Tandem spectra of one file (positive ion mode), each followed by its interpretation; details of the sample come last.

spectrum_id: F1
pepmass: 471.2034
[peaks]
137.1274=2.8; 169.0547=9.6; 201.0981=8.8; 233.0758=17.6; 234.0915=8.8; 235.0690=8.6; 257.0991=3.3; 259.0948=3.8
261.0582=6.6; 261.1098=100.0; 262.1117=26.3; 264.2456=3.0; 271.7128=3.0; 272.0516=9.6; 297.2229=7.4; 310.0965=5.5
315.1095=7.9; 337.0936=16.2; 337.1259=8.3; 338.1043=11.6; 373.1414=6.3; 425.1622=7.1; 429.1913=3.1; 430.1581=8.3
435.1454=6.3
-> Best ion formula, uncertain: C24H32NaO8+. A better scan would help confirm this. Confidence 0.72. RT 1.7 min.
Assigned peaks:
  337.0936 C16H17O8+
  315.1095 C14H19O8+
  297.2229 C21H29O+

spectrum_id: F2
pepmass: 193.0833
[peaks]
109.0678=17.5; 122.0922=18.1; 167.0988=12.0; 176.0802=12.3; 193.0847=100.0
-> Best ion formula, uncertain: C11H13O3+. A better scan would help confirm this. RT 2.4 min.

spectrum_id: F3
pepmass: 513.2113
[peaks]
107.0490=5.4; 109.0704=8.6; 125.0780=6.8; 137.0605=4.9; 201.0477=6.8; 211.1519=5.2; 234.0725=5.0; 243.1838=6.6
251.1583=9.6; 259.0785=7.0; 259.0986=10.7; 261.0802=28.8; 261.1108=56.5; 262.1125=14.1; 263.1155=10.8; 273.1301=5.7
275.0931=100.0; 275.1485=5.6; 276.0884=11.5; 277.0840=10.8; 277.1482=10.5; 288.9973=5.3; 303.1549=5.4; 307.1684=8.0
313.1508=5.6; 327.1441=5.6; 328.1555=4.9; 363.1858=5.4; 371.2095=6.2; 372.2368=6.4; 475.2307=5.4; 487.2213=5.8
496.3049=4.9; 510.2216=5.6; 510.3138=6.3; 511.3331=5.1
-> Ion C26H34NaO9+, likely [M+Na]+ of C26H34O9; structure open. A better scan would help confirm this. Confidence 0.81. RT 4.2 min.
Assigned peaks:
  371.2095 C19H31O7+
  313.1508 C12H25O9+
  303.1549 C16H24NaO4+
  275.0931 C15H15O5+
  259.0986 C15H15O4+
  259.0785 C9H16NaO7+
  137.0605 C8H9O2+
  107.0490 C7H7O+

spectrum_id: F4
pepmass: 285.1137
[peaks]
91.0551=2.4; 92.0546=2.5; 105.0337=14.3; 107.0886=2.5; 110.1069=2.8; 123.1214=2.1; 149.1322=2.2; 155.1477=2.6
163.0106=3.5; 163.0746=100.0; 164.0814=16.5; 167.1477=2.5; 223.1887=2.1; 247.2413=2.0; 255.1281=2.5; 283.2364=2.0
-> Ion C17H17O4+, likely [M+H]+ of C17H16O4; structure open. A better scan would help confirm this. Confidence 0.79. RT 5.8 min.
Assigned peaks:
  163.0746 C10H11O2+
  105.0337 C7H5O+
Candidates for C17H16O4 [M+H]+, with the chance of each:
  CC(COC(=O)c1ccccc1)OC(=O)c1ccccc1 35%
  3-benzoyloxypropyl benzoate, O=C(OCCCOC(=O)c1ccccc1)c1ccccc1 7%
  not listed 58%

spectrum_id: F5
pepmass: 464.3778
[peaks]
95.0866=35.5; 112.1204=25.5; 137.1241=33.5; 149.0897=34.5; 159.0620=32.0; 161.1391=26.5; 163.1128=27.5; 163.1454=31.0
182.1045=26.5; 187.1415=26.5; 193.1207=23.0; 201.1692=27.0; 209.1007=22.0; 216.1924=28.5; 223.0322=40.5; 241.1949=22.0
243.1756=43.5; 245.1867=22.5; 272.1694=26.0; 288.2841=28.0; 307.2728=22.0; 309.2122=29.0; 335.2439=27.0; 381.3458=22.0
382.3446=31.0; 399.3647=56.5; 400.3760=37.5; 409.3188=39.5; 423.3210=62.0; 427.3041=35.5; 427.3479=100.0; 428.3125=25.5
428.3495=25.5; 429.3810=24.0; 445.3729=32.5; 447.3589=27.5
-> By mass alone: 161.1391 C6H17N4O+, 95.0866 C7H11+. RT 8.1 min.

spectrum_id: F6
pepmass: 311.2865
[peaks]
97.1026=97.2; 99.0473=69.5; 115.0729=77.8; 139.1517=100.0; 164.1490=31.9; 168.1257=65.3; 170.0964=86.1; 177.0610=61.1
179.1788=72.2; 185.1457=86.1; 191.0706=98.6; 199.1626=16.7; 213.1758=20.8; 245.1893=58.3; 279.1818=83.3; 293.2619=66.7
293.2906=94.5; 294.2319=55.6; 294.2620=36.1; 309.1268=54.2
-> Precursor loses NH3 to 294.2620. By mass alone: 97.1026 C7H13+. RT 8.3 min.

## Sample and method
Organism: Homo sapiens
Mass spectrometer: maXis
Study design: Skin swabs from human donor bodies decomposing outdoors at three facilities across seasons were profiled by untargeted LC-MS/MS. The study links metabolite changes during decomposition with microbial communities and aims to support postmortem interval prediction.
Run details: extract: 80% methanol; material: skin swab; treatment: decomposition of donor body outdoors; clinical group: deceased; method: reverse phase C18, positive ESI, maXis II
Data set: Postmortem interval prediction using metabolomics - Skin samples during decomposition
